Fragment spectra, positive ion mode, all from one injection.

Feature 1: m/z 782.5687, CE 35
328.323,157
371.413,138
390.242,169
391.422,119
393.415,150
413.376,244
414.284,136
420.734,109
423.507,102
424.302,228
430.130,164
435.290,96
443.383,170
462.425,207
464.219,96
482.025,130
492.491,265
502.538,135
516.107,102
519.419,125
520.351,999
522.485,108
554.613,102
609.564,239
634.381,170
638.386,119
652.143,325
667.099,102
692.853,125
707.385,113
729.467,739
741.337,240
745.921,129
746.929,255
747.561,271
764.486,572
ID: Tentatively the lipid PC 36:4 (C44H80NO8P, [M+H]+). Some main peaks are unassigned, so the spectrum may be mixed. Eluted at 87.3 min.

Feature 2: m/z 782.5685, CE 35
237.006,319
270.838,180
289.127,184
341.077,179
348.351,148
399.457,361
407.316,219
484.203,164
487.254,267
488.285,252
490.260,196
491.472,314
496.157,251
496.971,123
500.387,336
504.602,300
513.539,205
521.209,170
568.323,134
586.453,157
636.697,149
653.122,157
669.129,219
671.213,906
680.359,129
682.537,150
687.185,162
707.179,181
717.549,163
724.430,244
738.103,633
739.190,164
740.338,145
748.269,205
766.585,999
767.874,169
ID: Ion formula probably C44H81NO8P+. Some main peaks are unassigned, so the spectrum may be mixed. Eluted at 87.5 min.

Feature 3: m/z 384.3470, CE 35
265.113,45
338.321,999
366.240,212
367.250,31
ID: Ion formula probably C23H46NO3+. This scan alone may not settle the call. Eluted at 87.2 min.

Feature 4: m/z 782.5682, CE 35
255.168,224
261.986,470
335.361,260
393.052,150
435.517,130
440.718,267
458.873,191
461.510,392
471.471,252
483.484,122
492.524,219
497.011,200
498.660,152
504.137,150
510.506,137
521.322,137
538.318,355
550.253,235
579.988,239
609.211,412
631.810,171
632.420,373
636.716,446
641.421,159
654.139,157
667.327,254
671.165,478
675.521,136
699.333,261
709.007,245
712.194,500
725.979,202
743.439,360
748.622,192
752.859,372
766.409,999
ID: Ion formula probably C44H81NO8P+. This scan alone may not settle the call. Some main peaks are unassigned, so the spectrum may be mixed. Eluted at 87.5 min.

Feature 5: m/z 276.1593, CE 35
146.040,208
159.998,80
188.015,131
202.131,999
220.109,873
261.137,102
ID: Ion formula probably C16H22NO3+. Some main peaks are unassigned, so the spectrum may be mixed. Eluted at 86.9 min.

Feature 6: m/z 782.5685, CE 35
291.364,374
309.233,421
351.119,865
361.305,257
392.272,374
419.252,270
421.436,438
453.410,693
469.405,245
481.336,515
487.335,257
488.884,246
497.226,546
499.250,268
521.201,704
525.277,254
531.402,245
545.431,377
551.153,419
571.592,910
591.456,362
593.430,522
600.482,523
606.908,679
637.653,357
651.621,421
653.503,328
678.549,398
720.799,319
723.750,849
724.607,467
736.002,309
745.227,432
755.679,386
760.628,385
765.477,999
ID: Ion formula probably C44H81NO8P+. Some main peaks are unassigned, so the spectrum may be mixed. Eluted at 87.1 min.

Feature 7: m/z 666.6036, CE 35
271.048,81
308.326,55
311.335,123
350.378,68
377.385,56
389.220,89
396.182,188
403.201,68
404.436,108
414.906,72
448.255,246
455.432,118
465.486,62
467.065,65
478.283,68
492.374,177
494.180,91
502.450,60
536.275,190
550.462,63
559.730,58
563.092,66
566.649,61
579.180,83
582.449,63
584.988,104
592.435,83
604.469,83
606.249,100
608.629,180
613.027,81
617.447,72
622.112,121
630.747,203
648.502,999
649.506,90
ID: Ion formula probably C41H80NO5+. Some main peaks are unassigned, so the spectrum may be mixed. Eluted at 87.6 min.

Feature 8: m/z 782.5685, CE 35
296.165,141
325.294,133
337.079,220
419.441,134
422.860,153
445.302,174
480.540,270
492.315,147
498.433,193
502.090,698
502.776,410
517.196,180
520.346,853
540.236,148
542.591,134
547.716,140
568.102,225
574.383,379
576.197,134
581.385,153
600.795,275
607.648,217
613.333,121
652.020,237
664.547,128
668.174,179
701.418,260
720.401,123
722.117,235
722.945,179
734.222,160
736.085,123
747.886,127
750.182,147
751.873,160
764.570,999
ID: Ion formula probably C44H81NO8P+. Some main peaks are unassigned, so the spectrum may be mixed. Eluted at 87.2 min.

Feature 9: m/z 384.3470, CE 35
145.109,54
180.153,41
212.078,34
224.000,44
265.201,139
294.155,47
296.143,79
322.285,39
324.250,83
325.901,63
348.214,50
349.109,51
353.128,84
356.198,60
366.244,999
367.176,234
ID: Ion formula probably C23H46NO3+. Some main peaks are unassigned, so the spectrum may be mixed. Eluted at 87.3 min.

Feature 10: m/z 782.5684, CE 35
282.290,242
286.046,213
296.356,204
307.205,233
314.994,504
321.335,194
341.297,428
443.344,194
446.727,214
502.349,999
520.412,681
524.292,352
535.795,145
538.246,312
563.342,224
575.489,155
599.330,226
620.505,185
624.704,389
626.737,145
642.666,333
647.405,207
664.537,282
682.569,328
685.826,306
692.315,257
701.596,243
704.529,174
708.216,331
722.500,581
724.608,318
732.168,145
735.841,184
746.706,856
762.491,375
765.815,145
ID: Tentatively the lipid PC 36:4 (C44H80NO8P, [M+H]+). Some main peaks are unassigned, so the spectrum may be mixed. Eluted at 87.2 min.

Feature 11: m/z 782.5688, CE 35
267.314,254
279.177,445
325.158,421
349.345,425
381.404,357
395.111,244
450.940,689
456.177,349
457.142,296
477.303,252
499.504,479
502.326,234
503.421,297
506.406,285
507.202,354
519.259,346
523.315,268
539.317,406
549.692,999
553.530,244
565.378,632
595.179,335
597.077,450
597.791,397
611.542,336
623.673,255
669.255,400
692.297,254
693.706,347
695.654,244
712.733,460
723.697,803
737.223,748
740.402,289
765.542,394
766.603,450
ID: Ion formula probably C44H81NO8P+. This scan alone may not settle the call. Some main peaks are unassigned, so the spectrum may be mixed. Eluted at 87.2 min.

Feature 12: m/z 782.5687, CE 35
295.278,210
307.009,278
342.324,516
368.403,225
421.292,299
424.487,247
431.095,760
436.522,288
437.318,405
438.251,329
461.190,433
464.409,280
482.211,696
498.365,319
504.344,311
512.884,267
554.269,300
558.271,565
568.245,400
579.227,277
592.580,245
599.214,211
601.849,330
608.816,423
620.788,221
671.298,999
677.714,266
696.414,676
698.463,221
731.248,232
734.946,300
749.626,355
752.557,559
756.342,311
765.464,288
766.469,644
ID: Ion formula probably C44H81NO8P+. Some main peaks are unassigned, so the spectrum may be mixed. Eluted at 87.4 min.

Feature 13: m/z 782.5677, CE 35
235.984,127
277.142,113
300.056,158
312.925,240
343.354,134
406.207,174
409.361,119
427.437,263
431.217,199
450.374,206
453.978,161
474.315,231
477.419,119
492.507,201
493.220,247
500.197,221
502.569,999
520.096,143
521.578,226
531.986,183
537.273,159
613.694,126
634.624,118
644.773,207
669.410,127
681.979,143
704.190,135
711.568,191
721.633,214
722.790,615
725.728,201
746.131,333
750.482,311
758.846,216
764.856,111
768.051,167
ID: Ion formula probably C44H81NO8P+. This scan alone may not settle the call. Some main peaks are unassigned, so the spectrum may be mixed. Eluted at 86.9 min.

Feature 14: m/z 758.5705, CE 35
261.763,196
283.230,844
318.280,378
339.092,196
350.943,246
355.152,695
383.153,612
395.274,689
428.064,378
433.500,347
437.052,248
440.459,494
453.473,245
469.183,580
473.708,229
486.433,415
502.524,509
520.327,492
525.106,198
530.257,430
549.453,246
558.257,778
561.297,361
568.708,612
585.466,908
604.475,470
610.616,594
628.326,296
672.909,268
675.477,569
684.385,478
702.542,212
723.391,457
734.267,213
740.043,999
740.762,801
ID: Ion formula probably C42H81NO8P+. Some main peaks are unassigned, so the spectrum may be mixed. Eluted at 87.1 min.

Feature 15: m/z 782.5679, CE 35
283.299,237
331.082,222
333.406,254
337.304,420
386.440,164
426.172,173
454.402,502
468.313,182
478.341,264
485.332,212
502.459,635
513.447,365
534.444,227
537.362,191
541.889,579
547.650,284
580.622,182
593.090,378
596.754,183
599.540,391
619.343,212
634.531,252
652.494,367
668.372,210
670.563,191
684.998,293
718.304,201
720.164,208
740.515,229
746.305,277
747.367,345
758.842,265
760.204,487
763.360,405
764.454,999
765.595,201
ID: Ion formula probably C44H81NO8P+. This scan alone may not settle the call. Some main peaks are unassigned, so the spectrum may be mixed. Eluted at 86.8 min.

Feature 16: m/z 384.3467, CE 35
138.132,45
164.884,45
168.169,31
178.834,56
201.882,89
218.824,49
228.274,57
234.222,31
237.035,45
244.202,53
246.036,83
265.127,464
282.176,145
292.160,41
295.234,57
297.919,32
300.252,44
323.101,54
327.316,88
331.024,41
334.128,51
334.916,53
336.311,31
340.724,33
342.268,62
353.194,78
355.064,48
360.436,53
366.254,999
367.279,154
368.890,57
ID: Ion formula probably C23H46NO3+. This scan alone may not settle the call. Some main peaks are unassigned, so the spectrum may be mixed. Eluted at 86.8 min.

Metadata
Mass spectrometer: LTQ-FT (Thermo Fisher Scientific)
Run details: a blank or control run
Study: LC-MS analysis of parsley
